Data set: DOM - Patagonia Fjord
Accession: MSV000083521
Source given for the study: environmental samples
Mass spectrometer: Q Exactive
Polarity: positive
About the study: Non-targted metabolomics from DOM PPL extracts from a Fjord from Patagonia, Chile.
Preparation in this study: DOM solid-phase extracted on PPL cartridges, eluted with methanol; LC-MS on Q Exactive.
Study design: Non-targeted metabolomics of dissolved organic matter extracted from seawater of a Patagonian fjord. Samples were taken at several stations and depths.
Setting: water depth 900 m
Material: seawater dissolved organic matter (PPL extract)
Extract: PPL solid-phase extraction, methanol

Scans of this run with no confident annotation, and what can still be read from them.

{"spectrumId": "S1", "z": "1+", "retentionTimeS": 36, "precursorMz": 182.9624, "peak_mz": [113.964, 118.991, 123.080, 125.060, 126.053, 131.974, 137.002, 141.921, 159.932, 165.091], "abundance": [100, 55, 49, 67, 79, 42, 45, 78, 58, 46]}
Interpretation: Not annotated.

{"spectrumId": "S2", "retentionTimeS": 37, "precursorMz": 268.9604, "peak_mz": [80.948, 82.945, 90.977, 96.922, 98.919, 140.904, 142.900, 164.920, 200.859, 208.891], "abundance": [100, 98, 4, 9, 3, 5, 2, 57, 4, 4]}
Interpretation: Reads as inorganic or metal-containing ion.

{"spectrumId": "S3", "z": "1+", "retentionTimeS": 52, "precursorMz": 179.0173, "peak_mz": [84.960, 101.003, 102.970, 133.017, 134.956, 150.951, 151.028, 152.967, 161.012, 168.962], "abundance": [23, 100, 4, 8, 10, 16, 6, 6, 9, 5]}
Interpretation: Best ion formula, uncertain: C4H12NaO2S2+.
Peak assignments: 101.003 C2H6NaOS+ (C2H6OS lost)

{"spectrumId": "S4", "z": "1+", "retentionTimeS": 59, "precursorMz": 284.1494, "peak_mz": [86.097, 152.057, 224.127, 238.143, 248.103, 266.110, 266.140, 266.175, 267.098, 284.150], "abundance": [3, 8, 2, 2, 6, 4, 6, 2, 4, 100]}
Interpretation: Composition C14H22NO5+; not identified further. Another ion of the same compound would help confirm this.

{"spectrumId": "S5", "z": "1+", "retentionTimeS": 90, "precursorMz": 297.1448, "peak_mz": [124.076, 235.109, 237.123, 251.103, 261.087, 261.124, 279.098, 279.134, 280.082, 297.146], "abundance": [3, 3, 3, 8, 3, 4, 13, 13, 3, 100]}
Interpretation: Mass differences fit H2O to 279.134, 2 H2O to 261.124, C2H6O to 251.103, C2H4O2 to 237.123. Fragments with one fitting formula: 124.076 C7H10NO+.

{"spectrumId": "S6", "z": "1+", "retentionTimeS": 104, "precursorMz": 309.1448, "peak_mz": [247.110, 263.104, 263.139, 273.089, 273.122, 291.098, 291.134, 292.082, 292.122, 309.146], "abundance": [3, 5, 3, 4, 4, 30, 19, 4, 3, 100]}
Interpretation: Composition C15H21N2O5+; not identified further.

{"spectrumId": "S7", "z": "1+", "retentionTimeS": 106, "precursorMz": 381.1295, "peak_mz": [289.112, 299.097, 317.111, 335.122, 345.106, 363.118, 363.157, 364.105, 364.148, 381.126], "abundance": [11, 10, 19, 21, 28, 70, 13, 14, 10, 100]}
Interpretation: Mass differences fit H2O to 363.118.

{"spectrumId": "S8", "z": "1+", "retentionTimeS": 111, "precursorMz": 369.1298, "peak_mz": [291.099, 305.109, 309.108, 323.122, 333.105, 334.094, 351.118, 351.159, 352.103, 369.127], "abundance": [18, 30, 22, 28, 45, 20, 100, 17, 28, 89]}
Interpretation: Mass differences fit NH3 to 352.103, H2O to 351.118, C2H4O2 to 309.108.

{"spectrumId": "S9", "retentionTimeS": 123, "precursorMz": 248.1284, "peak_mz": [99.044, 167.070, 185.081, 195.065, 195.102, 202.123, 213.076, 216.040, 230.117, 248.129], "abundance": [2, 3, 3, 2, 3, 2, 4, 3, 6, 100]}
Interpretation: Likely formula C14H17NO3 ([M+H]+, ion C14H18NO3+).
Peak assignments: 248.129 precursor | 230.117 C14H16NO2+ (H2O lost) | 202.123 C13H16NO+ (CH2O2 lost) | 195.102 C11H15O3+ (C3H3N lost) | 167.070 C9H11O3+ (C5H7N lost) | 99.044 C5H7O2+

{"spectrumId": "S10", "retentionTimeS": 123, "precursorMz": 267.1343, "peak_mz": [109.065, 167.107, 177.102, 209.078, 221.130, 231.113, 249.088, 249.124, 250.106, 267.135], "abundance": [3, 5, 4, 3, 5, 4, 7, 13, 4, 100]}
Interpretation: Best ion formula, uncertain: C13H19N2O4+.
Candidates for C13H18N2O4 [M+H]+, with the chance of each: 0.05 H-Thr-Phe-OH, CC(O)C(N)C(=O)NC(Cc1ccccc1)C(=O)O | 0.04 2-(4-aminobutanoylamino)-3-(4-hydroxyphenyl)propanoic acid, NCCCC(=O)NC(Cc1ccc(O)cc1)C(=O)O | 0.04 2-[2-(4-aminophenyl)ethylamino]pentanedioic acid, Nc1ccc(CCNC(CCC(=O)O)C(=O)O)cc1 | 0.87 none of these
Peak assignments: 267.135 precursor | 249.124 C13H17N2O3+ (H2O lost) | 231.113 C13H15N2O2+ (2 H2O lost) | 177.102 C10H13N2O+ (C3H6O3 lost) | 167.107 C10H15O2+ | 109.065 C7H9O+

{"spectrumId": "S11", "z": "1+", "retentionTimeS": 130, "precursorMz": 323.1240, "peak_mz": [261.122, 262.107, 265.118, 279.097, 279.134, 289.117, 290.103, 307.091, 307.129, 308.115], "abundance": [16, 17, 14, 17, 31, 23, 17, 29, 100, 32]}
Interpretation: Composition C15H19N2O6+; not identified further. This scan alone may not settle the call.

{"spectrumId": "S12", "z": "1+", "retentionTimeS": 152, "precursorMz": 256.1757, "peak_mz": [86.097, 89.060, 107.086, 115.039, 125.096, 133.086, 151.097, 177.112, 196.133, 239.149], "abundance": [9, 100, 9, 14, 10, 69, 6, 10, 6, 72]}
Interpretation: Likely pentaethylene glycol, OCCOCCOCCOCCOCCO (C10H22O6, [M+NH4]+).
Candidates for C10H22O6 [M+NH4]+, with the chance of each: 0.89 pentaethylene glycol, OCCOCCOCCOCCOCCO | 0.11 none of these
Peak assignments: 239.149 C10H23O6+ (NH3 lost) | 177.112 C8H17O4+ from *CCOCCOCCOCCO | 151.097 C6H15O4+ from *OCCOCCOCCO | 125.096 C8H13O+ | 115.039 C5H7O3+ | 107.086 C8H11+ | 89.060 C4H9O2+ from *CCOCCO

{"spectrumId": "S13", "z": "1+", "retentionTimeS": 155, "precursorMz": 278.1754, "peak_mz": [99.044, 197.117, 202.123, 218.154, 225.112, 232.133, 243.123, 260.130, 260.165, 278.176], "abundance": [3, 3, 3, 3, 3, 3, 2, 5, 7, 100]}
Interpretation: Likely formula C16H23NO3 ([M+H]+, ion C16H24NO3+).
Peak assignments: 278.176 precursor | 260.165 C16H22NO2+ (H2O lost) | 232.133 C14H18NO2+ (C2H6O lost) | 218.154 C14H20NO+ (C2H4O2 lost) | 202.123 C13H16NO+ (C3H8O2 lost) | 197.117 C11H17O3+ (C5H7N lost) | 99.044 C5H7O2+

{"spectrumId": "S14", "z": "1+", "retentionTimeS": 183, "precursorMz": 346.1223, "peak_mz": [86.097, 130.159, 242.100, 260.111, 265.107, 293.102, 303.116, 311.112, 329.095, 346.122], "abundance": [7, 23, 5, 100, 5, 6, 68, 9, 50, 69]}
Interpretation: Mass differences fit NH3 to 329.095, HNCO to 303.116. Candidate ion formulas, none certain: C17H20N3O3S+ 0.79; C11H21N3NaO8+ 0.21. Top candidate: [M+H]+ of C17H19N3O3S. If C17H20N3O3S+: fragments: 329.095 C17H17N2O3S+, 303.116 C16H19N2O2S+, 260.111 C15H18NOS+, 242.100 C15H16NS+, 86.097 C5H12N+.

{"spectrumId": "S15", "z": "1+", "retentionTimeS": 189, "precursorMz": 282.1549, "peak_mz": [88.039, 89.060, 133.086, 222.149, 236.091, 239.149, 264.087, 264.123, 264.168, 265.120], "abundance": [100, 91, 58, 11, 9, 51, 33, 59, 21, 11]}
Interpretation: Tentatively NC(=O)OCCOCCOCCOCCOCCO (C11H23NO7, [M+H]+).
Candidates for C11H23NO7 [M+H]+, with the chance of each: 0.69 NC(=O)OCCOCCOCCOCCOCCO | 0.31 none of these
Peak assignments: 239.149 C10H23O6+ (HNCO lost) | 89.060 C4H9O2+ | 88.039 C3H6NO2+

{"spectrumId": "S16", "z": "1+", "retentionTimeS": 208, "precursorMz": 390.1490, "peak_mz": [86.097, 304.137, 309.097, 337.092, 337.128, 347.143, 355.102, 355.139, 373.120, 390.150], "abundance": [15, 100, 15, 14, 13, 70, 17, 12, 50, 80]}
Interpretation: Mass differences fit HNCO to 347.143. Fragments with one fitting formula: 86.097 C5H12N+.

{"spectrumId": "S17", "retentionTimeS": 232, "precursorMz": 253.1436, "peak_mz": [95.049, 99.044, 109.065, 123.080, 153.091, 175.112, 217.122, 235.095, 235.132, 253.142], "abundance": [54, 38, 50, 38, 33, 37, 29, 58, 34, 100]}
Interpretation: Mass differences fit 2 H2O to 217.122. Fragments with one fitting formula: 109.065 C7H9O+, 99.044 C5H7O2+, 95.049 C6H7O+.

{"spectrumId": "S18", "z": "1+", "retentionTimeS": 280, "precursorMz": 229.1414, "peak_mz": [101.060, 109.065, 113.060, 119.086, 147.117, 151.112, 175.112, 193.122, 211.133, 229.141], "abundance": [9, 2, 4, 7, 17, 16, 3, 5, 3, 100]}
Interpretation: Likely formula C10H22O4 ([M+Na]+, ion C10H22NaO4+). Class: Organooxygen compounds. Another ion of the same compound would help confirm this.
Peak assignments: 229.141 precursor | 151.112 C10H15O+ (H7NaO3 lost) | 119.086 C9H11+ | 113.060 C6H9O2+ | 109.065 C7H9O+ | 101.060 C5H9O2+

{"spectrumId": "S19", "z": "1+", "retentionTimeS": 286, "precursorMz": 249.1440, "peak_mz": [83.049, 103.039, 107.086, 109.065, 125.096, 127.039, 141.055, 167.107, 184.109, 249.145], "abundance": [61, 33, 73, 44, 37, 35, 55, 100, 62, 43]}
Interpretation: Candidate ion formulas, none certain: C10H21N2O5+ 0.55. If C10H21N2O5+: fragment formulas: 141.055 C7H9O3+, 127.039 C6H7O3+, 125.096 C8H13O+, 109.065 C7H9O+, 107.086 C8H11+, 103.039 C4H7O3+, 83.049 C5H7O+.

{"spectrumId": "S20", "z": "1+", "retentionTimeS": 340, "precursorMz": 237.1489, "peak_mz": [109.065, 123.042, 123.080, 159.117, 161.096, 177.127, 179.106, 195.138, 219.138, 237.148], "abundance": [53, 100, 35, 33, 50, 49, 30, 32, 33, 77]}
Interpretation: Composition C14H21O3+; not identified further.
Peak assignments: 237.148 precursor | 219.138 C14H19O2+ (H2O lost) | 195.138 C12H19O2+ (C2H2O lost) | 179.106 C11H15O2+ (C3H6O lost) | 177.127 C12H17O+ (C2H4O2 lost) | 161.096 C11H13O+ (C3H8O2 lost) | 159.117 C12H15+ (C2H6O3 lost) | 109.065 C7H9O+

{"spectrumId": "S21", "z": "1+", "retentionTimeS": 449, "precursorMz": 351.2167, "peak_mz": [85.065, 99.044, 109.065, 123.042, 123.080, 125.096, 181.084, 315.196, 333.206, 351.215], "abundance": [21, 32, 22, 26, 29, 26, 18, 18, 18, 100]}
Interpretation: Composition C20H31O5+; not identified further. This scan alone may not settle the call.
Peak assignments: 351.215 precursor | 333.206 C20H29O4+ (H2O lost) | 315.196 C20H27O3+ (2 H2O lost) | 125.096 C8H13O+ | 109.065 C7H9O+ | 99.044 C5H7O2+ | 85.065 C5H9O+

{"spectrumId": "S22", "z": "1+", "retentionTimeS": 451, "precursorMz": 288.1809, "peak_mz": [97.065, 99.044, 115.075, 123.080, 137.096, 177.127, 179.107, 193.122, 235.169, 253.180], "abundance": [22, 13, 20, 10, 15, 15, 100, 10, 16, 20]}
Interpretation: Likely formula C14H22O5 ([M+NH4]+, ion C14H26NO5+).
Peak assignments: 193.122 C12H17O2+ (C2H9NO3 lost) | 179.107 C11H15O2+ | 177.127 C12H17O+ | 137.096 C9H13O+ | 115.075 C6H11O2+ | 99.044 C5H7O2+ | 97.065 C6H9O+

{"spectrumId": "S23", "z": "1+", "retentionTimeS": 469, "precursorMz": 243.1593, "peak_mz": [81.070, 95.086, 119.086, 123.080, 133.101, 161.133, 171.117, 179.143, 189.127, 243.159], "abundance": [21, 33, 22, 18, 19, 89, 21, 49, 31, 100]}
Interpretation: A weak lead: FA 13:2;O2, C13H22O4, [M+H]+.
Peak assignments: 243.159 precursor | 189.127 C13H17O+ (3 H2O lost) | 179.143 C12H19O+ (CH2O2 + H2O lost) | 171.117 C13H15+ (H8O4 lost) | 161.133 C12H17+ (CH6O4 lost) | 119.086 C9H11+ | 95.086 C7H11+ | 81.070 C6H9+

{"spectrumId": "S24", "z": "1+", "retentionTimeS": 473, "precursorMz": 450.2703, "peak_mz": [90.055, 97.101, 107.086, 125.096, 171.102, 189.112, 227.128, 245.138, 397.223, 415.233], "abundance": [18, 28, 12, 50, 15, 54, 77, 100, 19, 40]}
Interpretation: Best ion formula, uncertain: C21H40NO9+.
Peak assignments: 415.233 C21H35O8+ (H2O + NH3 lost) | 397.223 C21H33O7+ (2 H2O + NH3 lost) | 245.138 C12H21O5+ | 227.128 C12H19O4+ | 189.112 C9H17O4+ | 171.102 C9H15O3+ | 125.096 C8H13O+ | 107.086 C8H11+ | 97.101 C7H13+

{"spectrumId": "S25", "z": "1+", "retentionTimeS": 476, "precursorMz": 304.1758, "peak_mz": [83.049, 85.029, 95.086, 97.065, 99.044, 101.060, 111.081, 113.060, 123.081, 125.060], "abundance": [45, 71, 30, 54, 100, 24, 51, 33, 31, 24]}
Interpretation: Likely formula C14H22O6 ([M+NH4]+, ion C14H26NO6+).
Peak assignments: 125.060 C7H9O2+ | 113.060 C6H9O2+ | 111.081 C7H11O+ | 101.060 C5H9O2+ | 99.044 C5H7O2+ | 97.065 C6H9O+ | 95.086 C7H11+ | 85.029 C4H5O2+ | 83.049 C5H7O+

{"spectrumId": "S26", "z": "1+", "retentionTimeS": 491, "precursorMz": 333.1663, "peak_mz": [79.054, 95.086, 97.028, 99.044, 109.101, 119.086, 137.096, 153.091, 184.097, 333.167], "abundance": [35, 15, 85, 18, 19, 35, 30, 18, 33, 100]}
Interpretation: Best ion formula, uncertain: C17H26NaO5+. Another ion of the same compound would help confirm this.
Peak assignments: 333.167 precursor | 153.091 C9H13O2+ | 137.096 C9H13O+ | 119.086 C9H11+ | 109.101 C8H13+ | 99.044 C5H7O2+ | 97.028 C5H5O2+ | 95.086 C7H11+ | 79.054 C6H7+

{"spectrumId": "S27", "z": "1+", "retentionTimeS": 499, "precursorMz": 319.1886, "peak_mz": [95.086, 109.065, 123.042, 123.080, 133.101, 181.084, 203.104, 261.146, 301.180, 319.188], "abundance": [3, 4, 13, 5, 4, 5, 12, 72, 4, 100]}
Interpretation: Likely formula C17H28O4 ([M+Na]+, ion C17H28NaO4+).
Peak assignments: 319.188 precursor | 261.146 C14H22NaO3+ (C3H6O lost) | 203.104 C11H16NaO2+ | 181.084 C8H14NaO3+ | 123.042 C5H8NaO2+ | 109.065 C7H9O+ | 95.086 C7H11+

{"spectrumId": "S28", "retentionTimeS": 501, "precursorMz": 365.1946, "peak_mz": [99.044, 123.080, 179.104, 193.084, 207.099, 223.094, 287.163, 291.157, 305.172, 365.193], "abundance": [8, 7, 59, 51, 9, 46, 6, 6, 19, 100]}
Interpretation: Likely formula C18H30O6 ([M+Na]+, ion C18H30NaO6+).
Peak assignments: 365.193 precursor | 305.172 C16H26NaO4+ (C2H4O2 lost) | 291.157 C15H24NaO4+ (C3H6O2 lost) | 287.163 C16H24NaO3+ (C2H6O3 lost) | 223.094 C10H16NaO4+ | 207.099 C10H16NaO3+ | 193.084 C9H14NaO3+ | 179.104 C9H16NaO2+ | 99.044 C5H7O2+

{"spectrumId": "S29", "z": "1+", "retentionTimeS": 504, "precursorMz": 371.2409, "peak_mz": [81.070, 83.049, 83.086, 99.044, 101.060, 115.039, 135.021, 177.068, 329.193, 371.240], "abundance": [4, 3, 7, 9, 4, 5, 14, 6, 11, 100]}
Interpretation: Best ion formula, uncertain: C18H36NaO6+. Another ion of the same compound would help confirm this.
Peak assignments: 371.240 precursor | 329.193 C15H30NaO6+ (C3H6 lost) | 115.039 C5H7O3+ | 101.060 C5H9O2+ | 99.044 C5H7O2+ | 83.086 C6H11+ | 83.049 C5H7O+ | 81.070 C6H9+

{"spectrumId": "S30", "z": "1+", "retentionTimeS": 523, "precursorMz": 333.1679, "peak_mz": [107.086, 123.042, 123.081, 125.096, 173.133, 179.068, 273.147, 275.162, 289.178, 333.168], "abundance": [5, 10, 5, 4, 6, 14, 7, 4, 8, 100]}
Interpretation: Best ion formula, uncertain: C17H26NaO5+.
Peak assignments: 333.168 precursor | 289.178 C16H26NaO3+ (CO2 lost) | 275.162 C15H24NaO3+ (C2H2O2 lost) | 273.147 C15H22NaO3+ (C2H4O2 lost) | 179.068 C8H12NaO3+ | 173.133 C13H17+ | 125.096 C8H13O+ | 123.042 C5H8NaO2+ | 107.086 C8H11+
